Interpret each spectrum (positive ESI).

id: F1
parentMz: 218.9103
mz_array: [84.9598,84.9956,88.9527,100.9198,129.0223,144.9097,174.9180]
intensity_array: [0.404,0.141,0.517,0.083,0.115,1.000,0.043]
Likely inorganic or metal-containing ion. Elutes at 0.6 min.

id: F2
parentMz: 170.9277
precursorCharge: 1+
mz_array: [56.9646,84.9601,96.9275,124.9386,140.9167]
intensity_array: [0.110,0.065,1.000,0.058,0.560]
Likely inorganic or metal-containing ion. Elutes at 0.6 min.

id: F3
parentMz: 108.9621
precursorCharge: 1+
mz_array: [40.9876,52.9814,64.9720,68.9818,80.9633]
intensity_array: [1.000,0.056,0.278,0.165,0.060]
Likely inorganic or metal-containing ion. Elutes at 0.6 min.

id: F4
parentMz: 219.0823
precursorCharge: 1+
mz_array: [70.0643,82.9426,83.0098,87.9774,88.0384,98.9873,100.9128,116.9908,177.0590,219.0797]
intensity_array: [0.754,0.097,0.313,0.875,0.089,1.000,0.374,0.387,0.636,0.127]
No annotation. Elutes at 0.7 min.

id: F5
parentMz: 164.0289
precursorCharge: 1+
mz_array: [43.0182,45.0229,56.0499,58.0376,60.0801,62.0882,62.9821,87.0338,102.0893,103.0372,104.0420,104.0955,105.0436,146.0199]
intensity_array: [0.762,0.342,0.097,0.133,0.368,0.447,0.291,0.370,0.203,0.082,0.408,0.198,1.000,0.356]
Unknown. Elutes at 0.8 min.

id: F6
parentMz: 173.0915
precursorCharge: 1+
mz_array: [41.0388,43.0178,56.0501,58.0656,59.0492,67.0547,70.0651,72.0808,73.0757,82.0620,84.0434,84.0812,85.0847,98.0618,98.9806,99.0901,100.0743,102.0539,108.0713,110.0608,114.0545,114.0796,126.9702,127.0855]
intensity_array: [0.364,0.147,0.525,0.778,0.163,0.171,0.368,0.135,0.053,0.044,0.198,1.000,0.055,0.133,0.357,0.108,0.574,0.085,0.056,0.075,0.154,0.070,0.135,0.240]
Ion C7H13N2O3+, likely [M+H]+ of C7H12N2O3; structure open. Elutes at 0.8 min.
Fragment ions: 127.0855 C6H11N2O+; 114.0545 C5H8NO2+; 110.0608 C6H8NO+; 102.0539 C4H8NO2+; 84.0812 C5H10N+; 84.0434 C4H6NO+; 73.0757 C3H9N2+; 72.0808 C4H10N+; 70.0651 C4H8N+; 67.0547 C5H7+; 59.0492 C3H7O+; 58.0656 C3H8N+; 56.0501 C3H6N+; 43.0178 C2H3O+; 41.0388 C3H5+

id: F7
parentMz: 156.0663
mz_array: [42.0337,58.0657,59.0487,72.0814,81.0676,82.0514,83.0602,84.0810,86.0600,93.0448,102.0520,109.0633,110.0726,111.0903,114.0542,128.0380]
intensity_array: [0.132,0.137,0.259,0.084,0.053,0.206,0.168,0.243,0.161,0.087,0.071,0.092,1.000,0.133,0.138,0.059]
Tentative composition C7H10NO3+. Elutes at 0.8 min.

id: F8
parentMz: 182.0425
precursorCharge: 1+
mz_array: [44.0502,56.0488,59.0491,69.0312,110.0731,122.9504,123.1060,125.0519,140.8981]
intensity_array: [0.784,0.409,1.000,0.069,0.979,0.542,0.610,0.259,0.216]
Small ions: 59.0491 C3H7O+, 56.0488 C3H6N+, 44.0502 C2H6N+. Elutes at 0.9 min.

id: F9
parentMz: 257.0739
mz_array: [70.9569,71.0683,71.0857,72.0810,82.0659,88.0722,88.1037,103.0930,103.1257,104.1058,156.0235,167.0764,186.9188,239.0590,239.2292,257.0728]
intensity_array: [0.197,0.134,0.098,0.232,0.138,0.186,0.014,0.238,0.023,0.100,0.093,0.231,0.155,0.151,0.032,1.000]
Small ions: 72.0810 C4H10N+. Elutes at 0.9 min.

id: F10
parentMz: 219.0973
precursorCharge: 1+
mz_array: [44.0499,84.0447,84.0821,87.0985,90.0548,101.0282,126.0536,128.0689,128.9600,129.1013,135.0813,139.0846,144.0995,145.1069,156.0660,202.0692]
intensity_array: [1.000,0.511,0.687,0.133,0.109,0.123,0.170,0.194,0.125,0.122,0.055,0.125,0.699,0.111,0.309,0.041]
Ion C8H15N2O5+, likely [M+H]+ of C8H14N2O5; structure open. Elutes at 1.0 min.
Fragment ions: 202.0692 C8H12NO5+; 156.0660 C7H10NO3+; 129.1013 C6H13N2O+; 126.0536 C6H8NO2+; 90.0548 C3H8NO2+; 84.0447 C4H6NO+; 44.0499 C2H6N+
Candidates for C8H14N2O5 [M+H]+, with the chance of each: CC(NC(=O)CCC(N)C(=O)O)C(=O)O 0.31; N-lactoylglutamine, CC(O)C(=O)NC(CCC(N)=O)C(=O)O 0.04; other 0.65

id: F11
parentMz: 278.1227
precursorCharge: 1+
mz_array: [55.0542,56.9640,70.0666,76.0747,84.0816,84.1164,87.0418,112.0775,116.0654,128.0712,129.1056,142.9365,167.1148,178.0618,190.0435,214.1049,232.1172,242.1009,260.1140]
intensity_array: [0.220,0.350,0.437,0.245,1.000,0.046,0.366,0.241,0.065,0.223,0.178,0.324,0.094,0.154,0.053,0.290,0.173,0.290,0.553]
Ion C11H20NO7+, likely [M+H]+ of C11H19NO7; structure open. Elutes at 1.0 min.
Fragment ions: 260.1140 C11H18NO6+; 242.1009 C11H16NO5+; 232.1172 C10H18NO5+; 178.0618 C10H10O3+•; 128.0712 C6H10NO2+; 84.0816 C5H10N+; 76.0747 C3H10NO+; 55.0542 C4H7+
Candidates for C11H19NO7 [M+H]+, with the chance of each: O=C(CN1CCCC1C(=O)O)C(O)C(O)C(O)CO 0.30; N-(1-Deoxy-1-fructosyl)proline, O=C(O)C1CCCN1CC1(O)OC(CO)C(O)C1O 0.12; O=C(O)C1CCCN1CC1(O)OCC(O)C(O)C1O 0.03; other 0.55

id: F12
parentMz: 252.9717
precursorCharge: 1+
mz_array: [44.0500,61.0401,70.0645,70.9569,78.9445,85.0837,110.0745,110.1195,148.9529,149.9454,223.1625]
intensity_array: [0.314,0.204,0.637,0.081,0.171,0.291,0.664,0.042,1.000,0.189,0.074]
Small ions: 44.0500 C2H6N+. Elutes at 1.1 min.

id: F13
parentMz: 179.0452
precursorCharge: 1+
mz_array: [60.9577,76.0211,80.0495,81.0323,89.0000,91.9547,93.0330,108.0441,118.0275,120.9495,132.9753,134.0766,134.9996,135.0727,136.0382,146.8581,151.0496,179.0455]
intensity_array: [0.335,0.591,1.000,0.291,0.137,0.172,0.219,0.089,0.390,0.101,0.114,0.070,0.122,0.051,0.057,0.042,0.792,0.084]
Ion C8H7N2O3+, likely [M+H]+ of C8H6N2O3; structure open. Elutes at 1.2 min.
Fragment ions: 179.0455 precursor; 151.0496 C7H7N2O2+; 136.0382 C7H6NO2+; 118.0275 C7H4NO+; 108.0441 C6H6NO+; 93.0330 C6H5O+; 81.0323 C5H5O+; 80.0495 C5H6N+
Candidates for C8H6N2O3 [M+H]+, with the chance of each: 5-(2-furanylmethylidene)imidazolidine-2,4-dione, O=C1NC(=O)C(=Cc2ccco2)N1 0.11; 3-oxo-1,2-dihydroindazole-5-carboxylic acid, O=C(O)c1ccc2[nH][nH]c(=O)c2c1 0.09; other 0.80

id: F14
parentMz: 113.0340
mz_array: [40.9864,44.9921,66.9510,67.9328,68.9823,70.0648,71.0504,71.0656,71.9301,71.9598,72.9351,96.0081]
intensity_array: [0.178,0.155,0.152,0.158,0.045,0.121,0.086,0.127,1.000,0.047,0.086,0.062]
Small ions: 96.0081 C4H2NO2+. Elutes at 1.2 min.

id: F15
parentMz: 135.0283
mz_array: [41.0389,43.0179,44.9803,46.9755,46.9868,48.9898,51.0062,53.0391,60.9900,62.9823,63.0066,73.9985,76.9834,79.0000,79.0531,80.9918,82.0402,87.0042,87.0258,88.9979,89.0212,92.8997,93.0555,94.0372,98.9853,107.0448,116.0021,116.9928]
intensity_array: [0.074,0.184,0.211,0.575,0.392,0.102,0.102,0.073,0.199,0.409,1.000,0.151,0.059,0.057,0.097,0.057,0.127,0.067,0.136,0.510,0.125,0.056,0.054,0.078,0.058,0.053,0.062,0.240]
Tentative composition C4H7O5+. Much of the strong signal is not assigned to this ion. Elutes at 1.2 min.

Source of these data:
Organism or sample type: Homo sapiens
Acquired on: 6545 Q-TOF LC/MS
Method: reversed-phase LC
Dose: 5 uL injection
Title: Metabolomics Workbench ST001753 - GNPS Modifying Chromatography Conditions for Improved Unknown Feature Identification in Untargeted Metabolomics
Tags: GNPS
